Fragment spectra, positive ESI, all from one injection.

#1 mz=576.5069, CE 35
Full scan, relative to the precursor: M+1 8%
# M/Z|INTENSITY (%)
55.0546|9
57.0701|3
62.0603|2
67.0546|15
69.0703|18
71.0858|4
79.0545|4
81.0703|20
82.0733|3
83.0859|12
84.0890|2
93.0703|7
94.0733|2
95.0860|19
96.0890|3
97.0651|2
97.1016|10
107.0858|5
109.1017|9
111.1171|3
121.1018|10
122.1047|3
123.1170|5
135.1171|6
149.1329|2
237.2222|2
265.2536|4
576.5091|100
Ion formula probably C37H67O4+. Retention time: 11.6 min.

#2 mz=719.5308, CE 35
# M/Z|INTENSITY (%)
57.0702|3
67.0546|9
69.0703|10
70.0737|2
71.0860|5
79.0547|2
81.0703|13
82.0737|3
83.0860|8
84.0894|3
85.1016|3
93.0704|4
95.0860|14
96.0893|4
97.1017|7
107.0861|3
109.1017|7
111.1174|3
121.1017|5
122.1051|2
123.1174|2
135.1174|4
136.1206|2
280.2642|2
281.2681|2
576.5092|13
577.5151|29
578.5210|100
Low-mass fragments fit 121.1017 C9H13+, 109.1017 C8H13+, 97.1017 C7H13+, 95.0860 C7H11+, 83.0860 C6H11+, 81.0703 C6H9+, 71.0860 C5H11+, 69.0703 C5H9+, 67.0546 C5H7+. The spectrum may be mixed. Retention time: 11.6 min.

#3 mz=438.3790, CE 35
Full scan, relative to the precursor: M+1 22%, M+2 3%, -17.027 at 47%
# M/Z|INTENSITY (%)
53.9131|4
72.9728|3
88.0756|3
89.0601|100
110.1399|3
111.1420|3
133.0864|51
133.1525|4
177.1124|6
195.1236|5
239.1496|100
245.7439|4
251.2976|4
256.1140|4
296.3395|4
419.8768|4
C23H52NO6+; most likely C23H48O6 as [M+NH4]+. No structure assigned. Class: Organooxygen compounds. Estimated probability 0.88. Retention time: 11.4 min.
Peaks:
  m/z 195.1236 C8H19O5+
  m/z 239.1496 C10H23O6+
Candidates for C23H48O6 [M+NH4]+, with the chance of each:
  2-[2-[2-[2-(2-tridecoxyethoxy)ethoxy]ethoxy]ethoxy]ethanol, CCCCCCCCCCCCCOCCOCCOCCOCCOCCO 13%
  CCCCCCCCCCCC(C)OCCOCCOCCOCCOCCO (in silico) 8%
  CCCCCCCC(CCCCC)OCCOCCOCCOCCOCCO 3%
  not listed 76%

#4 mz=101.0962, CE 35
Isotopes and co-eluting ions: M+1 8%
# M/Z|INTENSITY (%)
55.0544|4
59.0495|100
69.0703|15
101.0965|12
C6H13O+; most likely C6H12O as [M+H]+. No structure assigned. Class: Organooxygen compounds. Estimated probability 0.86. Retention time: 11.6 min.
Peaks:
  m/z 55.0544 C4H7+ loss of C2H6O
  m/z 59.0495 C3H7O+ loss of C3H6
  m/z 69.0703 C5H9+ loss of CH4O
  m/z 101.0965 C6H13O+ precursor
Candidates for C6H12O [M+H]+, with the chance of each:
  Methyl isobutyl ketone, CC(=O)CC(C)C 30%
  1-methoxypent-1-ene, CCCC=COC 21%
  1-methoxy-3-methylbut-1-ene, COC=CC(C)C 7%
  not listed 42%

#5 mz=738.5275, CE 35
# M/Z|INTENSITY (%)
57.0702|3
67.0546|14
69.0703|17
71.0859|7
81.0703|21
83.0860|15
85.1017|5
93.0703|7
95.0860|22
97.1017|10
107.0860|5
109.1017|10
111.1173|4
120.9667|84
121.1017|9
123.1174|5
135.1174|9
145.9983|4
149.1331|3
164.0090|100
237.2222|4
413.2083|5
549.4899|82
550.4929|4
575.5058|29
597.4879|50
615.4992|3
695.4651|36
The ion is C38H77NO10P+. Class: Glycerophospholipids. Estimated probability 0.95. The spectrum may be mixed. Retention time: 11.6 min.
Peaks:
  m/z 67.0546 C5H7+
  m/z 69.0703 C5H9+
  m/z 71.0859 C5H11+
  m/z 81.0703 C6H9+
  m/z 83.0860 C6H11+
  m/z 85.1017 C6H13+
  m/z 93.0703 C7H9+
  m/z 95.0860 C7H11+
  m/z 97.1017 C7H13+
  m/z 107.0860 C8H11+
  m/z 109.1017 C8H13+
  m/z 111.1173 C8H15+
  m/z 121.1017 C9H13+
  m/z 123.1174 C9H15+
  m/z 135.1174 C10H15+
  m/z 549.4899 C35H65O4+
  m/z 575.5058 C37H67O4+
  m/z 597.4879 C32H70O7P+

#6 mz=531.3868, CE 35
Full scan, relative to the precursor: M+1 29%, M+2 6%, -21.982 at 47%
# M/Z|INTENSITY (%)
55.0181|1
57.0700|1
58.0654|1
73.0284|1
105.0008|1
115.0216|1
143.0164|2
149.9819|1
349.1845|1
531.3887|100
The ion is C27H56NaO8+. Another ion of the same compound would help confirm this. Retention time: 11.4 min.

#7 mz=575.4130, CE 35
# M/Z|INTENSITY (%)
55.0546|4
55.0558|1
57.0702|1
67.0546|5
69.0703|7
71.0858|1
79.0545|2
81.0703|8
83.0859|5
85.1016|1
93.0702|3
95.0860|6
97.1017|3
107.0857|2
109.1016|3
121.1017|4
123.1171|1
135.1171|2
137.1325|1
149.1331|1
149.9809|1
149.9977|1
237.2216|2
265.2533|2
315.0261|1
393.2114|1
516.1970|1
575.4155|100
C29H60NaO9+; most likely C29H60O9 as [M+Na]+. No structure assigned. Class: Organooxygen compounds. Another ion of the same compound would help confirm this. Estimated probability 0.90. The spectrum may be mixed. Retention time: 11.4 min.
Peaks:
  m/z 55.0546 C4H7+
  m/z 57.0702 C4H9+
  m/z 67.0546 C5H7+
  m/z 69.0703 C5H9+
  m/z 71.0858 C5H11+
  m/z 79.0545 C6H7+
  m/z 81.0703 C6H9+
  m/z 83.0859 C6H11+
  m/z 85.1016 C6H13+
  m/z 93.0702 C7H9+
  m/z 95.0860 C7H11+
  m/z 97.1017 C7H13+
  m/z 107.0857 C8H11+
  m/z 109.1016 C8H13+
  m/z 121.1017 C9H13+
  m/z 123.1171 C9H15+
  m/z 135.1171 C10H15+
  m/z 137.1325 C10H17+
  m/z 149.1331 C11H17+
  m/z 237.2216 C16H29O+
  m/z 265.2533 C18H33O+
  m/z 393.2114 C16H34NaO9+
  m/z 575.4155 C29H60NaO9+ precursor

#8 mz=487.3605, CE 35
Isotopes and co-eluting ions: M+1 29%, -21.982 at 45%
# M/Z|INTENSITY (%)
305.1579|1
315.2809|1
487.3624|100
C25H52NaO7+; most likely C25H52O7 as [M+Na]+. No structure assigned. Class: Organooxygen compounds. Another ion of the same compound would help confirm this. Estimated probability 0.92. Retention time: 11.4 min.
Peaks:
  m/z 305.1579 C12H26NaO7+
  m/z 487.3624 C25H52NaO7+ precursor

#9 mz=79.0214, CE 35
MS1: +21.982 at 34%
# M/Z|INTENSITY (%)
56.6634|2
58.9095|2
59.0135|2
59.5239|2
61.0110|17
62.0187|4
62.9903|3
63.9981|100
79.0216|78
[M+H]+ of C2H6OS, probably Dimethyl sulfoxide, C[S+](C)[O-]. This scan alone may not settle the call. Estimated probability 0.84. Retention time: 11.5 min.
Peaks:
  m/z 61.0110 C2H5S+ loss of H2O
  m/z 79.0216 C2H7OS+ precursor
Candidates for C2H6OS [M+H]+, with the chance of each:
  Dimethyl sulfoxide, C[S+](C)[O-] 84%
  not listed 16%

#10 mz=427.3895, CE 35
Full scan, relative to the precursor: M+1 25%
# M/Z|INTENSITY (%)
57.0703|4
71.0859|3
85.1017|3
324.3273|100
Tentatively carboxymethyl-dimethyl-[3-(octadecanoylamino)propyl]azanium, CCCCCCCCCCCCCCCCCC(=O)NCCC[N+](C)(C)CC(=O)[O-] or a related isomer (C25H50N2O3, [M+H]+). Class: Carboxylic acids and derivatives. Estimated probability 0.54. Retention time: 11.4 min.
Peaks:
  m/z 57.0703 C4H9+
  m/z 324.3273 C21H42NO+
Candidates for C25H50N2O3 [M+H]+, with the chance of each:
  carboxymethyl-dimethyl-[3-(octadecanoylamino)propyl]azanium, CCCCCCCCCCCCCCCCCC(=O)NCCC[N+](C)(C)CC(=O)[O-] 54%
  CC(C)CCCCCCCCCCCCCCC(=O)NCCC[N+](C)(C)CC(=O)[O-] 3%
  not listed 43%

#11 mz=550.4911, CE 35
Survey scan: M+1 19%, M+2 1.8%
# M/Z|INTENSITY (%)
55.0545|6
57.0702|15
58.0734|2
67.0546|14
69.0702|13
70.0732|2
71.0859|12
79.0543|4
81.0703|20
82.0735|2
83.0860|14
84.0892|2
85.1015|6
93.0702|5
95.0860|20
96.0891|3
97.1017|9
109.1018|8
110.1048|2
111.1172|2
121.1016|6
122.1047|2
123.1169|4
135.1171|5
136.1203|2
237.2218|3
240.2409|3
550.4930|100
Ion formula probably C35H65O4+. Retention time: 11.5 min.

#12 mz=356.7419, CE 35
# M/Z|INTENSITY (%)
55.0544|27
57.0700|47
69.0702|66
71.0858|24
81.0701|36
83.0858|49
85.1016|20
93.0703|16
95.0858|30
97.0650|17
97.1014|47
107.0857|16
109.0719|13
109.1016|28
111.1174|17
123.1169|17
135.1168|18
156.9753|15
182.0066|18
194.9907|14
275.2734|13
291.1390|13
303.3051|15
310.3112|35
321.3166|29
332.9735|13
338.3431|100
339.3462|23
Reads as multiply charged ion. Another ion of the same compound would help confirm this. Estimated probability 0.90. The spectrum may be mixed. Retention time: 11.5 min.

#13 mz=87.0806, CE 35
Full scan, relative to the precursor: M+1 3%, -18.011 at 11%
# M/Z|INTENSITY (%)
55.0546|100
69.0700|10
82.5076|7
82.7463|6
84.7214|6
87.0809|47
C5H11O+; most likely C5H10O as [M+H]+. No structure assigned. Class: Organooxygen compounds. Estimated probability 1.00. Retention time: 11.6 min.
Peaks:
  m/z 55.0546 C4H7+ loss of CH4O
  m/z 69.0700 C5H9+ loss of H2O
  m/z 87.0809 C5H11O+ precursor
Candidates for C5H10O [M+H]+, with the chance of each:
  Pentanal, CCCCC=O 6%
  2-Pentanone, CCCC(C)=O 5%
  Isovaleraldehyde, CC(C)CC=O 5%
  not listed 84%

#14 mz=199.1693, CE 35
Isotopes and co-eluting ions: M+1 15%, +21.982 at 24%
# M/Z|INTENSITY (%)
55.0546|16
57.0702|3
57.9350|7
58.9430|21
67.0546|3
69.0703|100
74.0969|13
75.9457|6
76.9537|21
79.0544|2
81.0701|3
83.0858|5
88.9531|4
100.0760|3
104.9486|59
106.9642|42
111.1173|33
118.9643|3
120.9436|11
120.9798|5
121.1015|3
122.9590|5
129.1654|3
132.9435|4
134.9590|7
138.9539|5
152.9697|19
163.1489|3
The ion is C12H23O2+. Some main peaks are unassigned, so the spectrum may be mixed. Retention time: 11.5 min.

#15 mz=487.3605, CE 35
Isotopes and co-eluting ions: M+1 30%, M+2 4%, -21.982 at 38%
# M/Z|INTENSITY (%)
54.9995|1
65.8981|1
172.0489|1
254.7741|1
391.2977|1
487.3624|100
The ion is C25H52NaO7+. Another ion of the same compound would help confirm this. Retention time: 11.4 min.

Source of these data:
Source: Vibrio cholerae
MS platform: Thermo Fusion Orbitrap
This injection: strain: N16961 background; material: bacterial cells; method: rp pos; factor: mutanat; sample source: Bacterial origin
Study: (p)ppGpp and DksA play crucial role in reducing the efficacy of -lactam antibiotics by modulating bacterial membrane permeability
